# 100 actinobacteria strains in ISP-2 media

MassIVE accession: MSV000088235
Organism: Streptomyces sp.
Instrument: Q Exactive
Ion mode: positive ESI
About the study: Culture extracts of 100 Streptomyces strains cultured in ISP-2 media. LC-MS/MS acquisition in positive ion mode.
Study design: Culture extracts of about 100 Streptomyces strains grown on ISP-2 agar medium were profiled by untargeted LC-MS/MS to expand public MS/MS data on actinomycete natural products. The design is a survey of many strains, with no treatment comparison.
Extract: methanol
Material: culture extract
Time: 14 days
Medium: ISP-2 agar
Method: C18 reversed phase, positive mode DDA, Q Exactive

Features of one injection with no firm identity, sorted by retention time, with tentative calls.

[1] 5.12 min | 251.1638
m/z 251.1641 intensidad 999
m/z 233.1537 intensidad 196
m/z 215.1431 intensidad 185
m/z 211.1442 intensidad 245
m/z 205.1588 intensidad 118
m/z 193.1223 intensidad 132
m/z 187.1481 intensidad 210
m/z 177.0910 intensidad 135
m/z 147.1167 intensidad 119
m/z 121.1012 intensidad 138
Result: Likely formula C15H22O3 ([M+H]+, ion C15H23O3+).
Peak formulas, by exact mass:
121.1012: C9H13+
147.1167: C11H15+
177.0910: C11H13O2+ (loss of C4H10O)
187.1481: C14H19+ (loss of CH2O2 + H2O)
193.1223: C12H17O2+ (loss of C3H6O)
205.1588: C14H21O+ (loss of CH2O2)
215.1431: C15H19O+ (loss of 2 H2O)
233.1537: C15H21O2+ (loss of H2O)
251.1641: C15H23O3+ precursor

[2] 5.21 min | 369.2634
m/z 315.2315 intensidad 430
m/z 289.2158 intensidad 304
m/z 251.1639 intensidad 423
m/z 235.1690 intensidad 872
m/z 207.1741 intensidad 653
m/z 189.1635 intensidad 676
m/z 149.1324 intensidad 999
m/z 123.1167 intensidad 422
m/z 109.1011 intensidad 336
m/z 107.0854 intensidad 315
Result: Likely formula C21H36O5 ([M+H]+, ion C21H37O5+).
Peak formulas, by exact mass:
107.0854: C8H11+
109.1011: C8H13+
123.1167: C9H15+
149.1324: C11H17+
189.1635: C14H21+
207.1741: C14H23O+
235.1690: C15H23O2+
251.1639: C15H23O3+
289.2158: C19H29O2+ (loss of C2H8O3)
315.2315: C21H31O2+ (loss of 3 H2O)
Candidates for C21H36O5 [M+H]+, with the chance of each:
16% CCC1OC(=O)C(C)C(O)C(C)C(O)C(C)CC(C)C(=O)C(C)=CC1C
84% other

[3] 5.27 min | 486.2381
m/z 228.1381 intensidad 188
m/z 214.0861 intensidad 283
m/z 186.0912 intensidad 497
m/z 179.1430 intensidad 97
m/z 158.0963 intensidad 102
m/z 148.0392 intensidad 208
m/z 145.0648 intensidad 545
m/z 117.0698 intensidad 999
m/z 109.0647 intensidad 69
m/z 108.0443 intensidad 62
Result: Likely formula C29H31N3O4 ([M+H]+, ion C29H32N3O4+).
Peak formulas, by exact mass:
108.0443: C6H6NO+
109.0647: C7H9O+
117.0698: C9H9+
145.0648: C10H9O+
148.0392: C8H6NO2+
158.0963: C11H12N+
179.1430: C12H19O+
186.0912: C12H12NO+
214.0861: C13H12NO2+
228.1381: C15H18NO+

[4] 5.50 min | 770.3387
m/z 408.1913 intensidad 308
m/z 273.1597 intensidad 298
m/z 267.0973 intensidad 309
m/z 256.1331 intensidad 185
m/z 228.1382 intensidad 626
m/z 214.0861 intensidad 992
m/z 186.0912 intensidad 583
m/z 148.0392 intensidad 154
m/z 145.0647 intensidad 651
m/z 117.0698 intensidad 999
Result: Ion formula probably C41H48N5O10+.
Peak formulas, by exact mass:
117.0698: C9H9+
145.0647: C10H9O+
148.0392: C8H6NO2+
186.0912: C12H12NO+
214.0861: C13H12NO2+
228.1382: C15H18NO+
256.1331: C16H18NO2+
267.0973: C12H15N2O5+
273.1597: C16H21N2O2+
408.1913: C23H26N3O4+

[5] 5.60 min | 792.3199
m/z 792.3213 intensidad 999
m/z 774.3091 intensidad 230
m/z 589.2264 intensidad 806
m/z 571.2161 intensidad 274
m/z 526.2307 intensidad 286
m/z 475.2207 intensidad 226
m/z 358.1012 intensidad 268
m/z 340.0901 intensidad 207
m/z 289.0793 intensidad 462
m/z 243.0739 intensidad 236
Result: Ion formula probably C41H47N5NaO10+. Another ion of the same compound would help confirm this.
Peak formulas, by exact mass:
243.0739: C11H12N2NaO3+
289.0793: C12H14N2NaO5+
340.0901: C15H15N3NaO5+
358.1012: C15H17N3NaO6+
589.2264: C29H34N4NaO8+
774.3091: C41H45N5NaO9+ (loss of H2O)
792.3213: C41H47N5NaO10+ precursor

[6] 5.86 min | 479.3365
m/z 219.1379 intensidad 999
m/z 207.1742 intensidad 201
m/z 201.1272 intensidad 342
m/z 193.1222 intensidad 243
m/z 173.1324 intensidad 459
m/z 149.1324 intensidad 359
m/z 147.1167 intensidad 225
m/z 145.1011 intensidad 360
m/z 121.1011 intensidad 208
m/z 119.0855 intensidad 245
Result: Likely formula C28H46O6 ([M+H]+, ion C28H47O6+).
Peak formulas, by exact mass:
119.0855: C9H11+
121.1011: C9H13+
145.1011: C11H13+
147.1167: C11H15+
149.1324: C11H17+
173.1324: C13H17+
193.1222: C12H17O2+
201.1272: C14H17O+
207.1742: C14H23O+
219.1379: C14H19O2+

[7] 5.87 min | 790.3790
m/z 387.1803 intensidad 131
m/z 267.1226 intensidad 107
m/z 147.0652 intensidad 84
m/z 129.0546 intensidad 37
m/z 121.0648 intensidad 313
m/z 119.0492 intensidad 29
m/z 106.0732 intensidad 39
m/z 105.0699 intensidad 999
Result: Ion formula probably C44H56NO12+. Another ion of the same compound would help confirm this.
Peak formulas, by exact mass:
105.0699: C8H9+
121.0648: C8H9O+
147.0652: C6H11O4+
267.1226: C14H19O5+
387.1803: C22H27O6+

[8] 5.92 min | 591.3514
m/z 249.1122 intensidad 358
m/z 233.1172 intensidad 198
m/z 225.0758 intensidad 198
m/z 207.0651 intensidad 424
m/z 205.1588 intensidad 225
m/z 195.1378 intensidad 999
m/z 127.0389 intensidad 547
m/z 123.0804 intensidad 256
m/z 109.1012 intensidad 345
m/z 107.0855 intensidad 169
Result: Ion formula probably C33H51O9+.
Peak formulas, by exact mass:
107.0855: C8H11+
109.1012: C8H13+
127.0389: C6H7O3+
195.1378: C12H19O2+
205.1588: C14H21O+
207.0651: C11H11O4+
225.0758: C11H13O5+
233.1172: C14H17O3+
249.1122: C14H17O4+

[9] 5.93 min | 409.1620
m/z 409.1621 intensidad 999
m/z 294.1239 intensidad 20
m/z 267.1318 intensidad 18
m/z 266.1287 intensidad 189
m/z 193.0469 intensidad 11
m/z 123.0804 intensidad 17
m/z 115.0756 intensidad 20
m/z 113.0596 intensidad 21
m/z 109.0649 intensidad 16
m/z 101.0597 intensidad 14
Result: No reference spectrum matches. Formula: undetermined. Fragments with one fitting formula: 115.0756 C6H11O2+, 113.0596 C6H9O2+, 109.0649 C7H9O+, 101.0597 C5H9O2+.

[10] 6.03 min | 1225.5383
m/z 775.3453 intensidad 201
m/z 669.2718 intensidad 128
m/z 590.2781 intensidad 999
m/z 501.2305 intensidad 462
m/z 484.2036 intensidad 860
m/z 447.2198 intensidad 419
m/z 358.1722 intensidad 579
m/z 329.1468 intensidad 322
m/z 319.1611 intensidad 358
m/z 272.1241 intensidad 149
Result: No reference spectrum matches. Formula: undetermined.

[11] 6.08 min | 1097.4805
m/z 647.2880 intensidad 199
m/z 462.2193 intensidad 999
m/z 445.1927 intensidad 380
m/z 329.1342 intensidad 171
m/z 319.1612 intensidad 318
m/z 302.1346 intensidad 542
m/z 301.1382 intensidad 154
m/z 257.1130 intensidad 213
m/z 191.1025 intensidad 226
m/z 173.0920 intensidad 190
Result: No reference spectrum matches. Formula: undetermined. Fragments with one fitting formula: 173.0920 C7H13N2O3+.

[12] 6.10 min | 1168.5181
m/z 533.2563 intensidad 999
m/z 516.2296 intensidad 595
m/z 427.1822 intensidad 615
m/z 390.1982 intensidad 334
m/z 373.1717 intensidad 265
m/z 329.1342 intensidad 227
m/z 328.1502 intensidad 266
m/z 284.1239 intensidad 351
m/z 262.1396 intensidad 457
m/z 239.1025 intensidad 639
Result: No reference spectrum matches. Formula: undetermined.

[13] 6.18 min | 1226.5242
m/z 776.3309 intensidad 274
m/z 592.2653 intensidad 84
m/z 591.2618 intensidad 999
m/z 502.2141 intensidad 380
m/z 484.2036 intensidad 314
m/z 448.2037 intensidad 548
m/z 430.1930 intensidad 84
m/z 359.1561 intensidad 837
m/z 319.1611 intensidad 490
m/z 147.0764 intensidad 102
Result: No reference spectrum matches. Formula: undetermined. Fragments with one fitting formula: 147.0764 C5H11N2O3+.

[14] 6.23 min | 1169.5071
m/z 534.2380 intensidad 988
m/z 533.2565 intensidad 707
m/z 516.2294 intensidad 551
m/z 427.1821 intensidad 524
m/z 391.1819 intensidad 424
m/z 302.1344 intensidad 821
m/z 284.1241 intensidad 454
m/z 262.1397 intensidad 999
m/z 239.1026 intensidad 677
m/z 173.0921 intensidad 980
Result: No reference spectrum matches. Formula: undetermined. Fragments with one fitting formula: 173.0921 C7H13N2O3+.

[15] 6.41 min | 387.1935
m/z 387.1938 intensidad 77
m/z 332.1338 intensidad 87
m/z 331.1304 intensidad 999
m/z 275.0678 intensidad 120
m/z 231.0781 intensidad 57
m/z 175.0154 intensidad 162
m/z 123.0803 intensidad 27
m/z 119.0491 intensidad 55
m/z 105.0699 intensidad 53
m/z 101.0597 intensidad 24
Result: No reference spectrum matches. Tentative formulas, best first: C19H32O6P+ (score 0.14, explains 88%). Losses from the precursor: C4H8 to 331.1304. Fragments with one fitting formula: 105.0699 C8H9+.

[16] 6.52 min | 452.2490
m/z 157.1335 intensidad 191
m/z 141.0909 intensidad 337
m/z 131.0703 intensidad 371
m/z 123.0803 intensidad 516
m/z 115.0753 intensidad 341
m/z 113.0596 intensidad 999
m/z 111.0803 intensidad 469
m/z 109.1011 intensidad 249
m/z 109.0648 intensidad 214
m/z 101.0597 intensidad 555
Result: Ion formula probably C20H38NO10+.
Peak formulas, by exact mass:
101.0597: C5H9O2+
109.0648: C7H9O+
109.1011: C8H13+
111.0803: C7H11O+
113.0596: C6H9O2+
115.0753: C6H11O2+
131.0703: C6H11O3+
141.0909: C8H13O2+

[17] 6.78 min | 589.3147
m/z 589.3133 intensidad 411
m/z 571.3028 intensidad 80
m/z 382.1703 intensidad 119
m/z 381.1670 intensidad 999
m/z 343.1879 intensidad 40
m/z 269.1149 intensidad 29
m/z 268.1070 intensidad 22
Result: Likely formula C34H46O7 ([M+Na]+, ion C34H46NaO7+). Another ion of the same compound would help confirm this.
Peak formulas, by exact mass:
381.1670: C21H26NaO5+
571.3028: C34H44NaO6+ (loss of H2O)
589.3133: C34H46NaO7+ precursor

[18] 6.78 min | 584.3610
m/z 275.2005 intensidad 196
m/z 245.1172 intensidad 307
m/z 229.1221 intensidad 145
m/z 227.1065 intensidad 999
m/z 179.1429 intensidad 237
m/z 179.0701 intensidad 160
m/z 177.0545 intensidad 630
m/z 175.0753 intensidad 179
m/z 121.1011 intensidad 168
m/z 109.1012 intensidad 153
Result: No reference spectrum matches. Tentative formulas, best first: C31H54NO7S+ (score 0.82, explains 100%). If right, neutral C31H53NO7S, [M+H]+. Under C31H54NO7S+: assigned ions: 275.2005 C18H27O2+, 245.1172 C15H17O3+, 229.1221 C15H17O2+, 227.1065 C15H15O2+, 179.1429 C12H19O+, 179.0701 C10H11O3+, 177.0545 C10H9O3+, 175.0753 C11H11O2+, 121.1011 C9H13+, 109.1012 C8H13+.

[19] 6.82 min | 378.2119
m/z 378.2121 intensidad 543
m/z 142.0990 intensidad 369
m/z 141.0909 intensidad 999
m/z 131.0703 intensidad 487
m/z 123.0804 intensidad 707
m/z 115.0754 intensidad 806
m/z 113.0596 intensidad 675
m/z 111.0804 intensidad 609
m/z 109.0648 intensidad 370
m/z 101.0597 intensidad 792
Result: Ion formula probably C17H32NO8+.
Peak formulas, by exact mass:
101.0597: C5H9O2+
109.0648: C7H9O+
111.0804: C7H11O+
113.0596: C6H9O2+
115.0754: C6H11O2+
131.0703: C6H11O3+
141.0909: C8H13O2+
378.2121: C17H32NO8+ precursor

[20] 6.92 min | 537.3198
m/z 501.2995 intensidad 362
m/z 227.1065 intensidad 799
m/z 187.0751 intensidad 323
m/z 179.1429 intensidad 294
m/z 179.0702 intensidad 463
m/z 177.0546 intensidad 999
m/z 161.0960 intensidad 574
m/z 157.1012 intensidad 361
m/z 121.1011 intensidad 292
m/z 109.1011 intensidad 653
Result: Ion formula probably C33H45O6+.
Peak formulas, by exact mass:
109.1011: C8H13+
121.1011: C9H13+
157.1012: C12H13+
161.0960: C11H13O+
177.0546: C10H9O3+
179.0702: C10H11O3+
179.1429: C12H19O+
187.0751: C12H11O2+
227.1065: C15H15O2+
501.2995: C33H41O4+ (loss of 2 H2O)

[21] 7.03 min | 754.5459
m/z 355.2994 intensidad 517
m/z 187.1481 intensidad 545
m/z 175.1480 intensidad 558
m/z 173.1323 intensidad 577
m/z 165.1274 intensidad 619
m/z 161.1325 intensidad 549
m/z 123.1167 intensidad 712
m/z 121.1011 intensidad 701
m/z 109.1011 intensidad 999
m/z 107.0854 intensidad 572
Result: Ion formula probably C42H76NO10+.
Peak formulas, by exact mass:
107.0854: C8H11+
109.1011: C8H13+
121.1011: C9H13+
123.1167: C9H15+
161.1325: C12H17+
165.1274: C11H17O+
173.1323: C13H17+
175.1480: C13H19+
187.1481: C14H19+
355.2994: C25H39O+

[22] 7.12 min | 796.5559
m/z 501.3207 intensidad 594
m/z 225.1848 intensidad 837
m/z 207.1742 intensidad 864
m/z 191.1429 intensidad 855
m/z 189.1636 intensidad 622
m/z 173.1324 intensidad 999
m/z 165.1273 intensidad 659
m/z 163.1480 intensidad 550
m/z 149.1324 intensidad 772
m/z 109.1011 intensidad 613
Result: Likely formula C44H74O11 ([M+NH4]+, ion C44H78NO11+).
Peak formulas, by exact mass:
109.1011: C8H13+
149.1324: C11H17+
163.1480: C12H19+
165.1273: C11H17O+
173.1324: C13H17+
189.1636: C14H21+
191.1429: C13H19O+
207.1742: C14H23O+
225.1848: C14H25O2+
Candidates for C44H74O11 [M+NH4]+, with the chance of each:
15% Oligomycin SC-II, CCC1C=CC=CCC(C)C(O)C(C)(O)C(=O)CC(O)C(C)C(O)C(C)C(O)C(C)C=CC(=O)OC2C(C)C(CC1)OC1(CCC(C)C(CC(C)O)O1)C2C
85% other

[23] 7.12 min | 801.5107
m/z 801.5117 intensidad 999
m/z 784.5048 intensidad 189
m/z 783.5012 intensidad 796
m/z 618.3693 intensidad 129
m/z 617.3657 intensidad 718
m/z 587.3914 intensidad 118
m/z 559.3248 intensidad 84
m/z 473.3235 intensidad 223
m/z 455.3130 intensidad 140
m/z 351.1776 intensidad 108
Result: Ion formula probably C44H74NaO11+.
Peak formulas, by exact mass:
351.1776: C17H28NaO6+
455.3130: C27H44NaO4+
473.3235: C27H46NaO5+
587.3914: C33H56NaO7+
783.5012: C44H72NaO10+ (loss of H2O)
801.5117: C44H74NaO11+ precursor

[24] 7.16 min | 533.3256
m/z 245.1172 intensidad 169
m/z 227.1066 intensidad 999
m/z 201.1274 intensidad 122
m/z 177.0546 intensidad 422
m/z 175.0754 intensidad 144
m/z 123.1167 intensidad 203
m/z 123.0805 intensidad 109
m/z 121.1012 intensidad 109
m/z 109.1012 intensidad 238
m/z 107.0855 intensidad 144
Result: Ion formula probably C34H45O5+.
Peak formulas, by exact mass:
107.0855: C8H11+
109.1012: C8H13+
121.1012: C9H13+
123.1167: C9H15+
175.0754: C11H11O2+
177.0546: C10H9O3+
201.1274: C14H17O+
227.1066: C15H15O2+
245.1172: C15H17O3+

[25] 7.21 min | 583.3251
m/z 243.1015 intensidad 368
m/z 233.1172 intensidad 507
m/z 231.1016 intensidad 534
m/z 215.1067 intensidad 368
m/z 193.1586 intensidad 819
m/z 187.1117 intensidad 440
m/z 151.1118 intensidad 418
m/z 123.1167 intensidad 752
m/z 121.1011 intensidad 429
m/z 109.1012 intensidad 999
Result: Likely formula C34H46O8 ([M+H]+, ion C34H47O8+).
Peak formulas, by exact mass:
109.1012: C8H13+
121.1011: C9H13+
123.1167: C9H15+
151.1118: C10H15O+
187.1117: C13H15O+
193.1586: C13H21O+
215.1067: C14H15O2+
231.1016: C14H15O3+
233.1172: C14H17O3+
243.1015: C15H15O3+

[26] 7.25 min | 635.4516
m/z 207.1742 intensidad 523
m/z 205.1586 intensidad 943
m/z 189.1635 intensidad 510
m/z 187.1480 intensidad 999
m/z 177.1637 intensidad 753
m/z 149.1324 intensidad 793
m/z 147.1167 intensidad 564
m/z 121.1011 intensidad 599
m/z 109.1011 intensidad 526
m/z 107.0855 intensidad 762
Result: Ion formula probably C37H63O8+.
Peak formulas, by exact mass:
107.0855: C8H11+
109.1011: C8H13+
121.1011: C9H13+
147.1167: C11H15+
149.1324: C11H17+
177.1637: C13H21+
187.1480: C14H19+
189.1635: C14H21+
205.1586: C14H21O+
207.1742: C14H23O+

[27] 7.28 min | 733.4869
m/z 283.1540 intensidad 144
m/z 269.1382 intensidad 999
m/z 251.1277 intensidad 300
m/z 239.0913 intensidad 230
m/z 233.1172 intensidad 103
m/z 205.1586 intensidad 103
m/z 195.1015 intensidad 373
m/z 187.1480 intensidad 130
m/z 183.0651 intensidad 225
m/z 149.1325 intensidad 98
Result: Ion formula probably C42H69O10+.
Peak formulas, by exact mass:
149.1325: C11H17+
183.0651: C9H11O4+
187.1480: C14H19+
195.1015: C11H15O3+
205.1586: C14H21O+
233.1172: C14H17O3+
239.0913: C12H15O5+
251.1277: C14H19O4+
269.1382: C14H21O5+
283.1540: C15H23O5+

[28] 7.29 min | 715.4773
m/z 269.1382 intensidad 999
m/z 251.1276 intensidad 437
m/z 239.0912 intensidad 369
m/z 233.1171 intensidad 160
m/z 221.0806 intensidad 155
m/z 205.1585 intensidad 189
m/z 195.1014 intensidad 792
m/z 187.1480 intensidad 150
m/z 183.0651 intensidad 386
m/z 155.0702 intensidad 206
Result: Ion formula probably C42H67O9+. Another ion of the same compound would help confirm this.
Peak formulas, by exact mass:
155.0702: C8H11O3+
183.0651: C9H11O4+
187.1480: C14H19+
195.1014: C11H15O3+
205.1585: C14H21O+
221.0806: C12H13O4+
233.1171: C14H17O3+
239.0912: C12H15O5+
251.1276: C14H19O4+
269.1382: C14H21O5+

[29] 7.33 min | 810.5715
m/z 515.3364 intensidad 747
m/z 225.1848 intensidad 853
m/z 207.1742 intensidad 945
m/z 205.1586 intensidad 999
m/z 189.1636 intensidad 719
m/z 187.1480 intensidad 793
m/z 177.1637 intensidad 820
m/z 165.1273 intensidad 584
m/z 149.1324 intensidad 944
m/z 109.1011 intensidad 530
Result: Likely formula C45H76O11 ([M+NH4]+, ion C45H80NO11+).
Peak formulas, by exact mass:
109.1011: C8H13+
149.1324: C11H17+
165.1273: C11H17O+
177.1637: C13H21+
187.1480: C14H19+
189.1636: C14H21+
205.1586: C14H21O+
207.1742: C14H23O+
225.1848: C14H25O2+

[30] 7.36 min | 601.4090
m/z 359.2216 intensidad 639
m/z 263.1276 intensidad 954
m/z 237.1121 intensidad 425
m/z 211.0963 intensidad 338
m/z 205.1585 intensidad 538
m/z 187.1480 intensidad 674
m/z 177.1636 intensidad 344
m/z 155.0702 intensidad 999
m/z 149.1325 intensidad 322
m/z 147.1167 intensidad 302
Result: Ion formula probably C36H57O7+.
Peak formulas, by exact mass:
147.1167: C11H15+
149.1325: C11H17+
155.0702: C8H11O3+
177.1636: C13H21+
187.1480: C14H19+
205.1585: C14H21O+
211.0963: C11H15O4+
237.1121: C13H17O4+
263.1276: C15H19O4+
359.2216: C22H31O4+

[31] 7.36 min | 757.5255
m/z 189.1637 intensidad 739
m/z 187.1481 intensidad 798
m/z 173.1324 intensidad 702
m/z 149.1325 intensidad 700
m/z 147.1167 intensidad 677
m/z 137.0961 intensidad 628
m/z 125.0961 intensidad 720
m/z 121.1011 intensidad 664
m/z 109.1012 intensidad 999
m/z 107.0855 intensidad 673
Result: Ion formula probably C45H73O9+. Another ion of the same compound would help confirm this.
Peak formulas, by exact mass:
107.0855: C8H11+
109.1012: C8H13+
121.1011: C9H13+
125.0961: C8H13O+
137.0961: C9H13O+
147.1167: C11H15+
149.1325: C11H17+
173.1324: C13H17+
187.1481: C14H19+
189.1637: C14H21+

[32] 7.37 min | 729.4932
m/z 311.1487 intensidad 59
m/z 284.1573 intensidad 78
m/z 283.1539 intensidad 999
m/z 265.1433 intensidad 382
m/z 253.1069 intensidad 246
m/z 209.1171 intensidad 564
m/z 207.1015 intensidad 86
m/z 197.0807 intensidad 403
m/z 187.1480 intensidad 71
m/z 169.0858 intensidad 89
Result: Ion formula probably C43H69O9+.
Peak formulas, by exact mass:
169.0858: C9H13O3+
187.1480: C14H19+
197.0807: C10H13O4+
207.1015: C12H15O3+
209.1171: C12H17O3+
253.1069: C13H17O5+
265.1433: C15H21O4+
283.1539: C15H23O5+
311.1487: C16H23O6+

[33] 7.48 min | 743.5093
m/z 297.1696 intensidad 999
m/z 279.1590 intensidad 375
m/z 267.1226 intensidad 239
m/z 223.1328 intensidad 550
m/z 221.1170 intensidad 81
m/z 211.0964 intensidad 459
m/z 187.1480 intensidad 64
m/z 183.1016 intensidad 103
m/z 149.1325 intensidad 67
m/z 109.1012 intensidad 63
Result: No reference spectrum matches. Tentative formulas, best first: C44H71O9+ (score 0.69, explains 96%). If right, neutral C44H70O9, [M+H]+. Under C44H71O9+: fragment formulas: 297.1696 C16H25O5+, 279.1590 C16H23O4+, 267.1226 C14H19O5+, 223.1328 C13H19O3+, 221.1170 C13H17O3+, 211.0964 C11H15O4+, 187.1480 C14H19+, 183.1016 C10H15O3+, 149.1325 C11H17+, 109.1012 C8H13+.

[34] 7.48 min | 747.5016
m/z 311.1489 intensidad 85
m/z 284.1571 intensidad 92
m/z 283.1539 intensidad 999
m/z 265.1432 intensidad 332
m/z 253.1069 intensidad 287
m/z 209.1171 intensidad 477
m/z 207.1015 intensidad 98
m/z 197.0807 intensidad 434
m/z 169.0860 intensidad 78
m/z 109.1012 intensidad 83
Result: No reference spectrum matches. Tentative formulas, best first: C43H71O10+ (score 0.26, explains 96%); C41H72NaO10+ (score 0.11, explains 96%). Fragments with one fitting formula: 169.0860 C9H13O3+, 109.1012 C8H13+.
